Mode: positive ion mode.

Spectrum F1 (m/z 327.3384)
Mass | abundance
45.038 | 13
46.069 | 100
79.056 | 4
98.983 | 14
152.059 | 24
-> Ion formula probably C20H43N2O+. This scan alone may not settle the call. Much of the strong signal is not assigned to this ion. RT = 8.8 min

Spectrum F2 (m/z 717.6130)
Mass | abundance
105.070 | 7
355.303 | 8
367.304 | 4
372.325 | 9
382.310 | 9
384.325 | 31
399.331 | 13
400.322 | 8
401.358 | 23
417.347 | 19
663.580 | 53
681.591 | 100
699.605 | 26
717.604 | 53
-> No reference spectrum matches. No confident formula. Losses from the precursor: H2O to 699.605, 2 H2O to 681.591, 3 H2O to 663.580. RT = 8.8 min

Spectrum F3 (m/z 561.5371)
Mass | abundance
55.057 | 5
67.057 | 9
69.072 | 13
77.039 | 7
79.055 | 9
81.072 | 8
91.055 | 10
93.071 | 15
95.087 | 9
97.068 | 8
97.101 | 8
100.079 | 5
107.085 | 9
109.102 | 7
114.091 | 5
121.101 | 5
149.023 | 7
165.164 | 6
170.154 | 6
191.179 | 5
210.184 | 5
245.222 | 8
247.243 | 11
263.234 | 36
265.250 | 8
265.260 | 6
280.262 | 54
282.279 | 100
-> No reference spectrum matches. No confident formula. Low-mass fragments fit 109.102 C8H13+, 97.101 C7H13+, 95.087 C7H11+, 93.071 C7H9+, 91.055 C7H7+, 79.055 C6H7+, 77.039 C6H5+. RT = 8.8 min

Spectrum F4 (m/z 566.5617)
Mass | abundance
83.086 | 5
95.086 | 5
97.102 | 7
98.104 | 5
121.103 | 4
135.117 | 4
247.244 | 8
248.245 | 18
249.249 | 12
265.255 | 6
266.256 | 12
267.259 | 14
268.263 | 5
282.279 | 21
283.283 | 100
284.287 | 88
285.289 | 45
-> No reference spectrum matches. No confident formula. Low-mass fragments fit 97.102 C7H13+, 95.086 C7H11+, 83.086 C6H11+. RT = 8.8 min

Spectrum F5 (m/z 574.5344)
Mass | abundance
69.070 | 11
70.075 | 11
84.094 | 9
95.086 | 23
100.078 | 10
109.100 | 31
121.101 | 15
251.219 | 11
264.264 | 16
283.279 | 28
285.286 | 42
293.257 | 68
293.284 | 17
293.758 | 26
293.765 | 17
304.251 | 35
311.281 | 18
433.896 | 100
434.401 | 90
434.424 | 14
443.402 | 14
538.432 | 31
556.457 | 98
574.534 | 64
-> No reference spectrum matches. No confident formula. Low-mass fragments fit 121.101 C9H13+, 95.086 C7H11+, 69.070 C5H9+. RT = 8.8 min

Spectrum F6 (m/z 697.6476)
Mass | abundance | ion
100.112 | 18 | C6H14N+
364.361 | 25 | 
379.360 | 5 | C25H47O2+
379.379 | 8 | 
381.376 | 28 | C25H49O2+
381.393 | 17 | 
381.408 | 7 | C26H53O+
397.376 | 44 | C24H49N2O2+
397.391 | 11 | 
416.328 | 7 | 
643.614 | 11 | C42H79N2O2+ loss of 3 H2O
643.635 | 15 | C39H83N2O4+ loss of C3H2O
661.596 | 32 | 
661.628 | 100 | C42H81N2O3+ loss of 2 H2O
679.634 | 48 | C42H83N2O4+ loss of H2O
-> C42H85N2O5+; most likely C42H84N2O5 as [M+H]+. No structure assigned. This scan alone may not settle the call. (p = 0.76). RT = 8.8 min

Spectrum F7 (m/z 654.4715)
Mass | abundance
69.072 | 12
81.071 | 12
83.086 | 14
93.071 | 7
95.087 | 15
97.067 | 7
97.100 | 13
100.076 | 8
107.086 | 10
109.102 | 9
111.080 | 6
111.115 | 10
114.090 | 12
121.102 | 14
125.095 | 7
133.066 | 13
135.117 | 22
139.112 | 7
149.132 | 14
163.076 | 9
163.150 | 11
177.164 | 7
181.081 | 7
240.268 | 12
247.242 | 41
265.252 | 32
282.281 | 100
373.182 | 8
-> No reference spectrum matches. Ranked ion formulas (unconfirmed): C40H64NO6+ (score 0.25, explains 88%). Low-mass fragments fit 135.117 C10H15+, 121.102 C9H13+, 109.102 C8H13+, 107.086 C8H11+, 97.100 C7H13+, 95.087 C7H11+, 93.071 C7H9+, 83.086 C6H11+, 81.071 C6H9+. RT = 8.9 min

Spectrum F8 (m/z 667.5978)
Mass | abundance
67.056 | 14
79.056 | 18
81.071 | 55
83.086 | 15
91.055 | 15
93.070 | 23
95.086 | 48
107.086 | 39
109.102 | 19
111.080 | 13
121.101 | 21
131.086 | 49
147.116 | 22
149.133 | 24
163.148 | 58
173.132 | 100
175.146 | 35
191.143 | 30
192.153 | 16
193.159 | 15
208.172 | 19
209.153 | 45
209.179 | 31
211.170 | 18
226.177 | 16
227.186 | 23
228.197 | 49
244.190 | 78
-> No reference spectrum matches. Ranked ion formulas (unconfirmed): C40H79N2O5+ (score 0.43, explains 88%). Low-mass fragments fit 149.133 C11H17+, 131.086 C10H11+, 121.101 C9H13+, 109.102 C8H13+, 107.086 C8H11+, 95.086 C7H11+, 93.070 C7H9+, 91.055 C7H7+, 83.086 C6H11+, 81.071 C6H9+. Often a marker: 91.055 (benzyl or tropylium); isomers are possible. RT = 8.9 min

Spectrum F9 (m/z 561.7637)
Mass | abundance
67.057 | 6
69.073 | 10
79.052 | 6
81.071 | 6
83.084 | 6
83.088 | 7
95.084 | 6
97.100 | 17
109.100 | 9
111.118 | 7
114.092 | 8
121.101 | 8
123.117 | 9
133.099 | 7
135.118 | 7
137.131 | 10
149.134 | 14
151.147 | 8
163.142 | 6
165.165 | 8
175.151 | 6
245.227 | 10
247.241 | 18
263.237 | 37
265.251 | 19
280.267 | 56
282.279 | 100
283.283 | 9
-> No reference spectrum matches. No confident formula. Low-mass fragments fit 165.165 C12H21+, 149.134 C11H17+, 135.118 C10H15+, 123.117 C9H15+, 111.118 C8H15+, 97.100 C7H13+, 81.071 C6H9+. RT = 8.9 min

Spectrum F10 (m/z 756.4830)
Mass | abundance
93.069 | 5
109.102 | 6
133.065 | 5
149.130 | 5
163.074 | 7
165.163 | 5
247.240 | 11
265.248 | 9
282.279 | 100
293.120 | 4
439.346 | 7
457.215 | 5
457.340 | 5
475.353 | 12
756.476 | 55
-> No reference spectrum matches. Ranked ion formulas (unconfirmed): C38H72NNaO10P+ (score 0.17, explains 100%). Low-mass fragments fit 109.102 C8H13+. RT = 8.9 min

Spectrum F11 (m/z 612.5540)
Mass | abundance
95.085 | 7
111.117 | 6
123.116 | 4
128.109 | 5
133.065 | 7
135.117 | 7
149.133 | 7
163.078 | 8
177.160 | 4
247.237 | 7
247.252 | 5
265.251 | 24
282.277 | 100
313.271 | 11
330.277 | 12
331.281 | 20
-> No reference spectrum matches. No confident formula. Low-mass fragments fit 149.133 C11H17+, 135.117 C10H15+, 111.117 C8H15+. RT = 8.9 min

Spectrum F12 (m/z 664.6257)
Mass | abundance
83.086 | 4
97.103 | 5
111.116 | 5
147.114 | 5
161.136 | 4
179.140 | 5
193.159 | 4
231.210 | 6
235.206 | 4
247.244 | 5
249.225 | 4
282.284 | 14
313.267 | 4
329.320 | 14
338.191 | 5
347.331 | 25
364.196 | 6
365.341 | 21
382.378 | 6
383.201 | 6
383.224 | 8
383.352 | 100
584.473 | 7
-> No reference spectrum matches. Ranked ion formulas (unconfirmed): C42H82NO4+ (score 0.59, explains 63%). Assuming C42H82NO4+: fragments: 383.352 C24H47O3+, 365.341 C24H45O2+, 347.331 C24H43O+, 329.320 C24H41+, 247.244 C18H31+, 235.206 C16H27O+, 231.210 C17H27+, 193.159 C13H21O+, 111.116 C8H15+, 83.086 C6H11+. RT = 8.9 min

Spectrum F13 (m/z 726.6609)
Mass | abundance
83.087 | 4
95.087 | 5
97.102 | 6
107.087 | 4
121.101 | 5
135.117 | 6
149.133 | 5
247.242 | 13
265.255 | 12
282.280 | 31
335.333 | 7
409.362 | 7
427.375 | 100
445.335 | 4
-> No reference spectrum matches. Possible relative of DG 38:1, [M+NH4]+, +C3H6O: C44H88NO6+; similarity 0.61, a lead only. Ranked ion formulas (unconfirmed): C44H88NO6+ (score 0.81, explains 85%). If right, neutral C44H84O6, [M+NH4]+. Assuming C44H88NO6+: fragment formulas: 427.375 C26H51O4+, 335.333 C23H43O+, 282.280 C18H36NO+, 265.255 C18H33O+, 247.242 C18H31+, 149.133 C11H17+, 135.117 C10H15+, 121.101 C9H13+, 107.087 C8H11+, 97.102 C7H13+, 95.087 C7H11+, 83.087 C6H11+. RT = 8.9 min

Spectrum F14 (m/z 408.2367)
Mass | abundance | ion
69.069 | 8 | C5H9+
91.053 | 15 | C7H7+
105.068 | 33 | 
107.048 | 47 | C7H7O+
131.082 | 11 | 
133.064 | 100 | C9H9O+
181.083 | 20 | 
181.088 | 9 | 
355.288 | 18 | 
391.334 | 13 | 
-> C22H34NO6+; most likely C22H30O6 as [M+NH4]+. No structure assigned. (p = 0.87). RT = 8.9 min

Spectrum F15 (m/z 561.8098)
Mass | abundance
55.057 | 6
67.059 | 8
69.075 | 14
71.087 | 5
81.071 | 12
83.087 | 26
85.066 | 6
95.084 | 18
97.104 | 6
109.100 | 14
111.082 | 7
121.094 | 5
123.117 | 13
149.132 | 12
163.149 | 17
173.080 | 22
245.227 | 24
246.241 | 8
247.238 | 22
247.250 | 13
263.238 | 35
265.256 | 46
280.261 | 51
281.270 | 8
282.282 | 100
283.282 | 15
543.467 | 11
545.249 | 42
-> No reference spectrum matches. No confident formula. Low-mass fragments fit 163.149 C12H19+, 123.117 C9H15+, 111.082 C7H11O+, 83.087 C6H11+, 81.071 C6H9+. RT = 8.9 min

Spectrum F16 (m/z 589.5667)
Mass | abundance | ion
69.071 | 5 | C5H9+
81.070 | 8 | C6H9+
83.087 | 7 | 
95.087 | 9 | C7H11+
97.066 | 4 | C6H9O+
97.102 | 10 | C7H13+
109.101 | 9 | C8H13+
111.117 | 5 | C8H15+
114.093 | 5 | C6H12NO+
121.101 | 6 | C9H13+
123.117 | 7 | C9H15+
125.097 | 4 | C8H13O+
135.117 | 10 | C10H15+
142.126 | 5 | 
149.131 | 5 | C11H17+
151.149 | 4 | C11H19+
163.149 | 6 | C12H19+
177.163 | 5 | C13H21+
226.220 | 4 | 
247.242 | 16 | C18H31+
265.251 | 16 | C18H33O+
273.259 | 20 | C20H33+
282.280 | 100 | C18H36NO+
291.268 | 68 | C20H35O+
308.296 | 67 | C20H38NO+
-> Ion formula probably C38H73N2O2+. (p = 0.71). RT = 8.9 min

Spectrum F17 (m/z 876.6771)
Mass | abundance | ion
163.148 | 8 | C12H19+
181.158 | 38 | C12H21O+
183.137 | 8 | C11H19O2+
185.118 | 9 | C10H17O3+
223.207 | 7 | C15H27O+
233.191 | 7 | C16H25O+
251.202 | 92 | C16H27O2+
269.212 | 94 | C16H29O3+
282.279 | 17 | C18H36NO+
283.280 | 12 | 
287.223 | 22 | C16H31O4+
305.232 | 5 | C16H33O5+
519.399 | 9 | 
537.414 | 46 | 
555.424 | 27 | C32H59O7+
595.368 | 9 | C29H55O12+
595.417 | 8 | 
595.445 | 4 | C31H63O10+
805.622 | 26 | C48H85O9+ loss of H9NO3
823.627 | 40 | C48H87O10+ loss of 2 H2O + NH3
841.645 | 65 | C48H89O11+ loss of H2O + NH3
859.598 | 4 | 
859.645 | 100 | C48H91O12+ loss of NH3
-> Ion formula probably C48H94NO12+. (p = 0.69). RT = 9.0 min

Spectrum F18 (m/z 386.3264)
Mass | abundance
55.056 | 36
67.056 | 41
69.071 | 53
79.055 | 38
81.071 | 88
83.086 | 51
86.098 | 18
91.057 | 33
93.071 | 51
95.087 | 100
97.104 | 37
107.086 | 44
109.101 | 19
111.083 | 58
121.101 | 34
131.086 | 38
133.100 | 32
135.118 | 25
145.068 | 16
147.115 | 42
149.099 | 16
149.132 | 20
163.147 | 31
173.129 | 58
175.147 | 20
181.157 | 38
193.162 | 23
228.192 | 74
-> Ion formula probably C22H44NO4+. This scan alone may not settle the call. RT = 9.0 min

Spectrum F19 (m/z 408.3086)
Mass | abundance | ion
69.068 | 7 | 
81.020 | 61 | 
91.054 | 40 | C7H7+
94.028 | 32 | C5H4NO+
95.034 | 8 | 
105.069 | 13 | C8H9+
107.049 | 32 | C7H7O+
108.040 | 8 | 
117.069 | 30 | C9H9+
122.058 | 7 | 
131.087 | 20 | C10H11+
133.066 | 42 | C9H9O+
135.083 | 8 | 
136.072 | 8 | 
147.079 | 9 | 
150.088 | 25 | 
164.107 | 31 | C10H14NO+
178.123 | 24 | C11H16NO+
181.083 | 15 | 
192.140 | 18 | C12H18NO+
206.149 | 19 | 
221.176 | 62 | C11H25O4+
248.161 | 20 | 
250.179 | 100 | C15H24NO2+
266.178 | 9 | 
349.172 | 8 | 
355.299 | 37 | 
391.352 | 9 | 
-> Ion formula probably C24H42NO4+. This scan alone may not settle the call. (p = 0.77). RT = 9.0 min

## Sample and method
Source given for the study: unidentified soil organisms
Instrument: TripleTOF 5600
Method: positive mode, TripleTOF 5600
Material: soil
Project: Nitrogen deposition soil samples
Accession: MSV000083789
